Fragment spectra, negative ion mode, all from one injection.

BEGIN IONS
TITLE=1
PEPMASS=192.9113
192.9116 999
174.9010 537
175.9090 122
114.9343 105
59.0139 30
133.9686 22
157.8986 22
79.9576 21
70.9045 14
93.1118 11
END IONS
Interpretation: Reads as inorganic or metal-containing ion. (p = 0.80). Retention 5.0 min. Collision energy 40.

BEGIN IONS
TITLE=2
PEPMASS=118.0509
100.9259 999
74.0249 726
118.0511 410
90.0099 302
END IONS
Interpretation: The ion is C4H8NO3-. The spectrum may be mixed. Retention 5.0 min. Collision energy 25.

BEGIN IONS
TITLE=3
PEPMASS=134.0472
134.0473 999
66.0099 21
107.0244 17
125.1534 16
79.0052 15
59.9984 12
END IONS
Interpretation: The ion is C5H4N5-. Retention 5.0 min. Collision energy 10.

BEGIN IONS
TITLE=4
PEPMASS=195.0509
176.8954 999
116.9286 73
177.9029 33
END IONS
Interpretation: Best ion formula, uncertain: C6H11O7-. The spectrum may be mixed. Retention 5.0 min. Collision energy 30.

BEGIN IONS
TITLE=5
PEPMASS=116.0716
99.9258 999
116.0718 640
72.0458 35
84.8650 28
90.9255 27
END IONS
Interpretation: Best ion formula, uncertain: C5H10NO2-. Much of the strong signal is not assigned to this ion. Retention 5.0 min. Collision energy 30.

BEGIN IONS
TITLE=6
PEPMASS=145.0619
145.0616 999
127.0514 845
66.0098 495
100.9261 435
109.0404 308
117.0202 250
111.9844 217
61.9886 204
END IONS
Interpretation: The ion is C5H9N2O3-. The spectrum may be mixed. Retention 5.0 min. Collision energy 30.

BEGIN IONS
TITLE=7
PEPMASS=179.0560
179.0559 999 C6H11O6- (precursor)
87.0090 420 C3H3O3- (loss of C3H8O3)
161.0461 411 C6H9O5- (loss of H2O)
155.8314 154
67.0291 145
END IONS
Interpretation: Ion C6H11O6-, likely [M-H]- of C6H12O6; structure open. (p = 0.85). Retention 5.0 min. Collision energy 30.
Ranked candidates for C6H12O6 [M-H]-: myo-Inositol, OC1C(O)C(O)C(O)C(O)C1O 30%; 3-deoxy-arabino-hexonic acid, O=C(O)C(O)CC(O)C(O)CO 3%; something else 67%

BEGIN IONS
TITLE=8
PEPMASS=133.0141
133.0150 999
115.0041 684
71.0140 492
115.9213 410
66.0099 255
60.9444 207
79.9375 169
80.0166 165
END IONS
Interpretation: Ion C4H5O5-, likely [M-H]- of C4H6O5; structure open. Retention 5.1 min. Collision energy 40.

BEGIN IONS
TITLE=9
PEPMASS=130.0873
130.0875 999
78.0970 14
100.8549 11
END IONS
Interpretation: The ion is C6H12NO2-. A better scan would help confirm this. Retention 5.1 min. Collision energy 20.

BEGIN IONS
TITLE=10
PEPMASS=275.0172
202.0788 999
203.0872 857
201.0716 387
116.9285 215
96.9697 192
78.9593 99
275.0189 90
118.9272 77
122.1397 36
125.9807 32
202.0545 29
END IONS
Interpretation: The ion is C6H12O10P-. Much of the strong signal is not assigned to this ion. Retention 5.1 min. Collision energy 30.

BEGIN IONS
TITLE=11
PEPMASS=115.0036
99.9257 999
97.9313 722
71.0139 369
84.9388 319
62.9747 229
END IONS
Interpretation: Ion C4H3O4-, likely [M-H]- of C4H4O4; structure open. Retention 5.1 min. Collision energy 10.

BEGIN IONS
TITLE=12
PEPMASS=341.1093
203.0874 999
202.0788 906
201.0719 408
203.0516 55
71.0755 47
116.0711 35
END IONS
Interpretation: Candidate ion formulas, none certain: C22H14FN2O- (80% of fragment height). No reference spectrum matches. Retention 5.1 min. Collision energy 40.

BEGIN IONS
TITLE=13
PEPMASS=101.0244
73.0297 999 C3H5O2- (loss of CO)
93.8794 787
101.0243 739 C4H5O3- (precursor)
END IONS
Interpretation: The ion is C4H5O3-. A better scan would help confirm this. (p = 0.97) The spectrum may be mixed. Retention 5.1 min. Collision energy 40.

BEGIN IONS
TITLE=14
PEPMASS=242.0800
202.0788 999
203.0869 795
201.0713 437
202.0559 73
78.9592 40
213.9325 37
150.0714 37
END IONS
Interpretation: Best ion formula, uncertain: C7H17NO6P-. This spectrum alone may not be enough to confirm it. Much of the strong signal is not assigned to this ion. Retention 5.1 min. Collision energy 50.

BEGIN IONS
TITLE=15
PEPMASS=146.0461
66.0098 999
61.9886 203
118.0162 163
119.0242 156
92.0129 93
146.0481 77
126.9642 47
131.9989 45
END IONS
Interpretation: The ion is C5H8NO4-. The spectrum may be mixed. Retention 5.1 min. Collision energy 50.

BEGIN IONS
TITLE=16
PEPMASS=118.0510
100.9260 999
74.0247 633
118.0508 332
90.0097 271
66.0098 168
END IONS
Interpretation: The ion is C4H8NO3-. The spectrum may be mixed. Retention 5.1 min. Collision energy 25.

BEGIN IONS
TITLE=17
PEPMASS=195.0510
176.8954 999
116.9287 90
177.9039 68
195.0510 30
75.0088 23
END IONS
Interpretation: Best ion formula, uncertain: C6H11O7-. The spectrum may be mixed. Retention 5.1 min. Collision energy 30.

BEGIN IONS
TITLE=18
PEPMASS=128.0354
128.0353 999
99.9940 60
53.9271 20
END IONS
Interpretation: Best ion formula, uncertain: C5H6NO3-. A better scan would help confirm this. Retention 5.1 min. Collision energy 20.

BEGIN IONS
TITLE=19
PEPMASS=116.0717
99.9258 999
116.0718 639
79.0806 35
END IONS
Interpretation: Best ion formula, uncertain: C5H10NO2-. A better scan would help confirm this. Much of the strong signal is not assigned to this ion. Retention 5.1 min. Collision energy 30.

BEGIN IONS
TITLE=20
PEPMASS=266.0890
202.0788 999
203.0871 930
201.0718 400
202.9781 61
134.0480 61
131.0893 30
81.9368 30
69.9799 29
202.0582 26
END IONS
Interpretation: Best ion formula, uncertain: C10H12N5O4-. Much of the strong signal is not assigned to this ion. Retention 5.1 min. Collision energy 50.

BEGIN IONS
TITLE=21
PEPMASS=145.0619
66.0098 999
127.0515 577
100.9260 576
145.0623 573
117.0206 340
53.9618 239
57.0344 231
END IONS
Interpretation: The ion is C5H9N2O3-. The spectrum may be mixed. Retention 5.1 min. Collision energy 30.

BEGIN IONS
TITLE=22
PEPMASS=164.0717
164.0716 999 C9H10NO2- (precursor)
147.0458 370 C9H7O2- (loss of NH3)
52.0344 146
END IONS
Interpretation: Ion C9H10NO2-, likely [M-H]- of C9H11NO2; structure open. A better scan would help confirm this. (p = 0.83). Retention 5.1 min. Collision energy 10.

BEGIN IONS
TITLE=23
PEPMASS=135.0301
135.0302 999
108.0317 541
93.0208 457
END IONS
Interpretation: Best ion formula, uncertain: C4H7O5-. The spectrum may be mixed. Retention 5.1 min. Collision energy 10.

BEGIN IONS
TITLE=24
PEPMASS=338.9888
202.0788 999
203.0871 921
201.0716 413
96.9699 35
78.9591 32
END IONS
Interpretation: Best ion formula, uncertain: C6H13O12P2-. Much of the strong signal is not assigned to this ion. Retention 5.1 min. Collision energy 50.

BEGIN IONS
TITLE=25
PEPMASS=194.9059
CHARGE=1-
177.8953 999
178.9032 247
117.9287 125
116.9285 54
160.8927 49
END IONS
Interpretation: Reads as inorganic or metal-containing ion. (p = 0.80). Retention 5.1 min. Collision energy 40.

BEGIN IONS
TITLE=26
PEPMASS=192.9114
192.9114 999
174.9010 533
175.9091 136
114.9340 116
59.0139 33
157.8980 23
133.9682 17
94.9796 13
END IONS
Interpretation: Reads as inorganic or metal-containing ion. (p = 0.80). Retention 5.1 min. Collision energy 40.

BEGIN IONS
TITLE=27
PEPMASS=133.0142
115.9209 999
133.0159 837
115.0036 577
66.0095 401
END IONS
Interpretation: The ion is C4H5O5-. Retention 5.1 min. Collision energy 40.

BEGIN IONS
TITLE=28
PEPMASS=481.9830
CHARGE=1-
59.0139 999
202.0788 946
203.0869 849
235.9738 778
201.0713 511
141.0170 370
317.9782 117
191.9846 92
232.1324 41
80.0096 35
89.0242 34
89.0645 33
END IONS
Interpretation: Probably not a sample metabolite as such: salt cluster ion, C10H17NO12PNa3K-. (p = 0.62). Retention 5.1 min. Collision energy 40.

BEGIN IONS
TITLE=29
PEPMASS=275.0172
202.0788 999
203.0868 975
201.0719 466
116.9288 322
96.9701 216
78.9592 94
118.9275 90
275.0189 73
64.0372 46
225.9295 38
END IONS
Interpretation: The ion is C6H12O10P-. Much of the strong signal is not assigned to this ion. Retention 5.2 min. Collision energy 30.

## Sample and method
Instrument: Thermo Orbitrap Exploris 120
This injection: run type: pooled QC; chromatography: HILIC; Atlantis Premier BEH Z-HILIC Column (2.1 × 100 mm, 1.7 μm); material: Colon
Project: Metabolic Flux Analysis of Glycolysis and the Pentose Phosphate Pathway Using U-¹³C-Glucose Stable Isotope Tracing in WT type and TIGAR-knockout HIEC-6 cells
